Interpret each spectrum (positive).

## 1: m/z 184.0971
149.0713:100 167.0704:66[C9H11O3+ loss of NH3] 167.0823:61 140.0471:53[C7H8O3+•] 121.0764:52 107.0609:42 184.0974:40[C9H14NO3+ (precursor)] 139.0758:39[C8H11O2+ loss of CH3NO] 98.0607:37[C5H8NO+ loss of C4H6O2] 166.0866:29[C9H12NO2+ loss of H2O] 155.0707:24[C8H11O3+ loss of CH3N] 138.0551:21[C7H8NO2+ loss of C2H6O] 138.0917:20[C8H12NO+ loss of CH2O2] 93.0705:19[C7H9+ loss of C2H5NO3] 137.0712:19 121.0652:17[C8H9O+ loss of CH5NO2] 87.0447:16[C4H7O2+ loss of C5H7NO] 123.0444:16[C7H7O2+ loss of C2H7NO] 125.0601:16[C7H9O2+ loss of C2H5NO] 119.0610:16 123.0556:13 97.0654:13[C6H9O+ loss of C3H5NO2]
Interpretation: The ion is C9H14NO3+. RT 3.6 min.

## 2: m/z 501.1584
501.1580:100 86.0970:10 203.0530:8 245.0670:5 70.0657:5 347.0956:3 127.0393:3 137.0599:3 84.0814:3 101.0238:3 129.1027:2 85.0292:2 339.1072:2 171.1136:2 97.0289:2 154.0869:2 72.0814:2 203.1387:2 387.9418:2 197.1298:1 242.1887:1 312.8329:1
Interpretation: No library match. No formula scored well. Neutral losses: C6H10O5 to 339.1072. Low-mass fragments fit 171.1136 C8H15N2O2+, 154.0869 C8H12NO2+, 129.1027 C6H13N2O+, 127.0393 C6H7O3+, 101.0238 C4H5O3+, 97.0289 C5H5O2+, 86.0970 C5H12N+, 85.0292 C4H5O2+, 84.0814 C5H10N+, 72.0814 C4H10N+, 70.0657 C4H8N+. Possible markers: 86.0970 (leucine or isoleucine immonium), 84.0814 (lysine or pipecolate immonium), 70.0657 (proline immonium). RT 3.6 min.

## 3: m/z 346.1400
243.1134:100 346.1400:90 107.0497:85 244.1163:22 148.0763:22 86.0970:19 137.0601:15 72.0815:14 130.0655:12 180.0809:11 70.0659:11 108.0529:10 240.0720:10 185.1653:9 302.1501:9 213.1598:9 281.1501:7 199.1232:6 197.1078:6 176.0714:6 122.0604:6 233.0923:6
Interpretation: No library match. Ranked ion formulas (unconfirmed): C17H20N3O5+, score 0.65. Top candidate: [M+H]+ of C17H19N3O5. Assuming C17H20N3O5+: peaks explained: 243.1134 C14H15N2O2+, 233.0923 C12H13N2O3+, 199.1232 C13H15N2+, 197.1078 C13H13N2+, 180.0809 C13H10N+, 176.0714 C10H10NO2+, 148.0763 C9H10NO+, 137.0601 C8H9O2+, 130.0655 C9H8N+, 122.0604 C7H8NO+, 107.0497 C7H7O+, 86.0970 C5H12N+, 72.0815 C4H10N+, 70.0659 C4H8N+. RT 3.6 min.

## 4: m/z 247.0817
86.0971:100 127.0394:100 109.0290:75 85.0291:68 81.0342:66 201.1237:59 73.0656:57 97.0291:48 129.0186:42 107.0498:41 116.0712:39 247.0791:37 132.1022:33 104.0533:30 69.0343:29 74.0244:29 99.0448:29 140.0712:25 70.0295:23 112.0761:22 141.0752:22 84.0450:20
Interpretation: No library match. No formula scored well. Neutral losses: C6H10O5 to 85.0291. Low-mass fragments fit 140.0712 C7H10NO2+, 129.0186 C5H5O4+, 127.0394 C6H7O3+, 116.0712 C5H10NO2+, 112.0761 C6H10NO+, 109.0290 C6H5O2+, 107.0498 C7H7O+, 99.0448 C5H7O2+, 97.0291 C5H5O2+, 85.0291 C4H5O2+, 84.0450 C4H6NO+, 81.0342 C5H5O+, 74.0244 C2H4NO2+, 73.0656 C4H9O+, 70.0295 C3H4NO+. Possible markers: 84.0450 (glutamate or glutamine fragment). RT 3.6 min.

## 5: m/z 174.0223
156.0116:100[C6H6NO2S+ loss of H2O] 174.0224:71[C6H8NO3S+ (precursor)] 98.9848:38 69.0343:19[C4H5O+] 128.0712:18 70.0659:15[C4H8N+] 110.0606:15[C6H8NO+ loss of O2S] 87.0447:13[C4H7O2+ loss of C2HNOS] 97.0290:13[C5H5O2+ loss of CH3NOS] 156.1022:12 84.0450:12[C4H6NO+ loss of C2H2O2S] 84.0816:11 156.0655:11 146.0605:11 129.9960:10[C4H4NO2S+ loss of C2H4O] 157.0154:10 146.0814:10 85.0291:9[C4H5O2+ loss of C2H3NOS] 114.0554:8[C5H8NO2+ loss of COS] 81.0341:8[C5H5O+ loss of CH3NO2S] 86.0608:8[C4H8NO+ loss of C2O2S] 72.0816:8
Interpretation: Ion formula probably C6H8NO3S+. This spectrum alone may not be enough to confirm it. RT 3.6 min.
Structure candidates for C6H7NO3S [M+H]+, most likely first: 0.48 2-(1-hydroxyethyl)-1,3-thiazole-4-carboxylic acid, CC(O)c1nc(C(=O)O)cs1; 0.52 other

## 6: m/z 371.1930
371.1924:100[C16H27N4O6+ (precursor)] 100.0763:59[C5H10NO+] 178.0503:45[C9H8NO3+] 177.0662:27[C9H9N2O2+] 294.1446:17 195.0769:17[C9H11N2O3+] 107.0497:16[C7H7O+] 312.1547:16 311.1718:13[C14H23N4O4+ loss of C2H4O2] 237.0872:13[C11H13N2O4+] 117.1028:11[C5H13N2O+] 84.0815:9[C5H10N+] 86.0971:8[C5H12N+] 153.0661:7[C7H9N2O2+] 329.1833:6[C14H25N4O5+ loss of C2H2O] 293.1611:6[C14H21N4O3+ loss of C2H6O3] 353.1822:6 130.0868:6[C6H12NO2+] 234.1240:6[C12H16N3O2+] 197.1284:6[C10H17N2O2+] 147.1131:5[C6H15N2O2+] 99.0923:5[C5H11N2+]
Interpretation: Ion formula probably C16H27N4O6+. RT 3.6 min.

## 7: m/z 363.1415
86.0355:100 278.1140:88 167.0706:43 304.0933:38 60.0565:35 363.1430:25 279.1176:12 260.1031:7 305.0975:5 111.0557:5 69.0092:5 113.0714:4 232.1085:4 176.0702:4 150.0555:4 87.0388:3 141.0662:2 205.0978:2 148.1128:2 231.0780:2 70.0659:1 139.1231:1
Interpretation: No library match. Ranked ion formulas (unconfirmed): C15H19N6O5+, score 0.29. Low-mass fragments fit 111.0557 C5H7N2O+. RT 3.6 min.

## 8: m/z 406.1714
209.0813:100[C11H13O4+] 177.0550:93[C10H9O3+] 121.0652:64[C8H9O+] 107.0496:22[C7H7O+] 149.0603:19[C9H9O2+] 210.0841:15 70.0660:15 85.0290:12[C4H5O2+] 274.0942:12[C11H16NO7+] 178.0593:10 126.0554:4 122.0686:4 174.0762:4 84.0817:4 311.1388:4 180.0869:4 275.0989:3 93.0708:3 86.0973:3 97.0290:3 98.0605:3 69.0343:3
Interpretation: [M+NH4]+ of C17H24O10; a weak lead is Geniposide, COC(=O)C1=COC(OC2OC(CO)C(O)C(O)C2O)C2C(CO)=CCC12 or something close to it. RT 3.7 min.
Structure candidates for C17H24O10 [M+NH4]+, most likely first: 0.33 Geniposide, COC(=O)C1=COC(OC2OC(CO)C(O)C(O)C2O)C2C(CO)=CCC12; 0.03 COC(=O)C1=COC(OC2OC(CO)C(O)C(O)C2O)C2=C(C)C(O)CC12; 0.03 COCC1=CCC2C(C(=O)O)=COC(OC3OC(CO)C(O)C(O)C3O)C12; 0.61 other

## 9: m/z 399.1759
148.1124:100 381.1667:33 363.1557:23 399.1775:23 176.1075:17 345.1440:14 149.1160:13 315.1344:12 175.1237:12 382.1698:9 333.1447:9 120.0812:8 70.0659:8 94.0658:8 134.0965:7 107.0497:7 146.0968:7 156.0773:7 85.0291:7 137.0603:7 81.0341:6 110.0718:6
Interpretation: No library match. Ranked ion formulas (unconfirmed): C18H27N2O8+, score 0.53. Top candidate: [M+H]+ of C18H26N2O8. Assuming C18H27N2O8+: peaks explained: 381.1667 C18H25N2O7+, 363.1557 C18H23N2O6+, 315.1344 C17H19N2O4+, 176.1075 C11H14NO+, 175.1237 C11H15N2+, 148.1124 C10H14N+, 146.0968 C10H12N+, 137.0603 C8H9O2+, 134.0965 C9H12N+, 120.0812 C8H10N+, 107.0497 C7H7O+, 94.0658 C6H8N+, 85.0291 C4H5O2+, 81.0341 C5H5O+, 70.0659 C4H8N+. Neutral losses: H2O to 381.1667, 2 H2O to 363.1557. RT 3.7 min.

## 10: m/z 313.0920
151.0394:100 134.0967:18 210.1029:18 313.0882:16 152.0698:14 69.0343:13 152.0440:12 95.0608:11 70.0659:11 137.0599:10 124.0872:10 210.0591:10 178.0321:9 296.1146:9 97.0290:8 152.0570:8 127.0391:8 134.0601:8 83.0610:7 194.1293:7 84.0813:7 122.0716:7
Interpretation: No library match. No formula scored well. Neutral losses: C6H10O5 to 151.0394, C6H8O6 to 137.0599. Low-mass fragments fit 134.0967 C9H12N+, 134.0601 C8H8NO+, 127.0391 C6H7O3+, 124.0872 C6H10N3+, 122.0716 C6H8N3+, 97.0290 C5H5O2+, 95.0608 C5H7N2+, 84.0813 C5H10N+, 83.0610 C4H7N2+, 70.0659 C4H8N+, 69.0343 C4H5O+. RT 3.7 min.

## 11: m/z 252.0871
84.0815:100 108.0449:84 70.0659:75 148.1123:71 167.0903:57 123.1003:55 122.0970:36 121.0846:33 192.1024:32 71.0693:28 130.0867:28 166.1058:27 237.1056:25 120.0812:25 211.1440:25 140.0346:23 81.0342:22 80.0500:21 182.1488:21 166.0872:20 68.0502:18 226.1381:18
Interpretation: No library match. Ranked ion formulas (unconfirmed): C12H14NO5+, score 0.79. Top candidate: [M+H]+ of C12H13NO5. Assuming C12H14NO5+: assigned ions: 166.0872 C9H12NO2+, 140.0346 C6H6NO3+, 122.0970 C8H12N+, 120.0812 C8H10N+, 108.0449 C6H6NO+, 84.0815 C5H10N+, 81.0342 C5H5O+, 80.0500 C5H6N+, 70.0659 C4H8N+, 68.0502 C4H6N+. Neutral losses: C3H2O3 to 166.0872. RT 3.7 min.

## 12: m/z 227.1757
100.1127:100[C6H14N+] 227.1762:95[C12H23N2O2+ (precursor)] 86.0971:69[C5H12N+] 210.0769:48 210.1129:44 193.0504:36 70.0659:34[C4H8N+] 114.9618:33 124.0759:32[C7H10NO+] 209.1652:31[C12H21N2O+ loss of H2O] 164.0709:30 182.0816:30 209.1291:28 140.0708:27[C7H10NO2+ loss of C5H13N] 110.0606:26[C6H8NO+] 96.0450:26[C5H6NO+] 96.0814:25[C6H10N+] 87.0449:24[C4H7O2+] 142.0502:24 113.0600:20[C6H9O2+] 136.0761:19 179.1184:19[C10H15N2O+ loss of C2H8O]
Interpretation: Ion formula probably C12H23N2O2+. RT 3.7 min.

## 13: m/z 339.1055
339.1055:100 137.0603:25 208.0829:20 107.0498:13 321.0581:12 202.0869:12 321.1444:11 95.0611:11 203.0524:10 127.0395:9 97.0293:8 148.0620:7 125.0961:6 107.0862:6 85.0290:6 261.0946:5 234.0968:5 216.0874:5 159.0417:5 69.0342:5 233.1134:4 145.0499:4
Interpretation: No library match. No formula scored well. Neutral losses: C6H12O6 to 159.0417. Low-mass fragments fit 148.0620 C6H6N5+, 145.0499 C6H9O4+, 137.0603 C8H9O2+, 127.0395 C6H7O3+, 107.0862 C8H11+, 107.0498 C7H7O+, 97.0293 C5H5O2+, 95.0611 C5H7N2+, 85.0290 C4H5O2+, 69.0342 C4H5O+. RT 3.7 min.

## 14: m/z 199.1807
74.0972:100[C4H12N+] 70.0659:51[C4H8N+] 199.1810:40[C11H23N2O+ (precursor)] 100.0763:31[C5H10NO+ loss of C6H13N] 154.0866:29 182.0816:26 154.1228:22[C9H16NO+ loss of C2H7N] 112.0874:21 163.0871:13 136.0759:13 181.0978:10 121.0764:10 135.0919:9 140.0707:9 164.0708:8 112.0763:8[C6H10NO+ loss of C5H13N] 83.0863:8[C6H11+] 99.0448:8 146.9615:6 75.1006:6 84.0815:6[C5H10N+] 72.0452:6[C3H6NO+]
Interpretation: Ion formula probably C11H23N2O+. RT 3.7 min.
Structure candidates for C11H22N2O [M+H]+, most likely first: 0.10 3-cyclohexyl-1,1-diethylurea, CCN(CC)C(=O)NC1CCCCC1; 0.04 3-amino-N,N,2-triethylpent-2-enamide, CCC(N)=C(CC)C(=O)N(CC)CC; 0.86 other

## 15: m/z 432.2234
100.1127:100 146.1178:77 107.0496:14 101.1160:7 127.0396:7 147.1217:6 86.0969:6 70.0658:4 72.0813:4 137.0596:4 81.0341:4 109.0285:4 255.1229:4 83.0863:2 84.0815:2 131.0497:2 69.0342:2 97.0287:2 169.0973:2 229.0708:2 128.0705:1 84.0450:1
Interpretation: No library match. Ranked ion formulas (unconfirmed): C20H34NO9+, score 0.79. Assuming C20H34NO9+: assigned ions: 127.0396 C6H7O3+, 107.0496 C7H7O+. RT 3.7 min.

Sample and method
Organism or sample type: Cyrtopodium glutiniferum
Acquired on: Q Exactive Plus
Preparation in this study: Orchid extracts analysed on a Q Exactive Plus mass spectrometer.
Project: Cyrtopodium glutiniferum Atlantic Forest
